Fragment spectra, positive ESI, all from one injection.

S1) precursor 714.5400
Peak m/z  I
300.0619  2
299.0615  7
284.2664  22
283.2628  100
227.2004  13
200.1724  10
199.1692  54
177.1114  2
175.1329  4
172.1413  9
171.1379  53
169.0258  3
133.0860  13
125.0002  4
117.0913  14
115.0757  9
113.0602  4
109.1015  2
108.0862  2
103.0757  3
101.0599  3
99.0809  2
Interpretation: Fragments with one fitting formula: 117.0913 C6H13O2+, 115.0757 C6H11O2+. tR 2225 s.

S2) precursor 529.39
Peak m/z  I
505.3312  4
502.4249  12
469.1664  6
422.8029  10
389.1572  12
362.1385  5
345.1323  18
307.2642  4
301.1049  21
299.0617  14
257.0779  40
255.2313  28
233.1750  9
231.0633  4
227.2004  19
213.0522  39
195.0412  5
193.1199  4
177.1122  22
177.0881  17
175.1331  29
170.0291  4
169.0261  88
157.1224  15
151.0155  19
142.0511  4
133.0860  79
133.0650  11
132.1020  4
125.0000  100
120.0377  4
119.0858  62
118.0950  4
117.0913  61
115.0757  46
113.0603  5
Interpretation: Fragments with one fitting formula: 119.0858 C9H11+, 117.0913 C6H13O2+, 115.0757 C6H11O2+. tR 2225 s.

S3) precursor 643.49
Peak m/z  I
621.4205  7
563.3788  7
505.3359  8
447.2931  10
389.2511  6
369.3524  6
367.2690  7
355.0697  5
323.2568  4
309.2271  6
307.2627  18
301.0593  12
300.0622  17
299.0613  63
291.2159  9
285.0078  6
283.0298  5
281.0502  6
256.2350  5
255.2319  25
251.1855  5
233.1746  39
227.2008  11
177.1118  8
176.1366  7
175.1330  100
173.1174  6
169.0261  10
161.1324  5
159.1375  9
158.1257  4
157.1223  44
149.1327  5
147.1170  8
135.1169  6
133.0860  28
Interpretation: Fragments with one fitting formula: 147.1170 C11H15+, 135.1169 C10H15+. tR 2227 s.

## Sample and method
Species: Theonella swinhoei
Instrument: Q Exactive
Preparation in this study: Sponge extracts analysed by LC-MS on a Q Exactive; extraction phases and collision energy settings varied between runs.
Dataset: Theonella swinhoei (white chemotype)
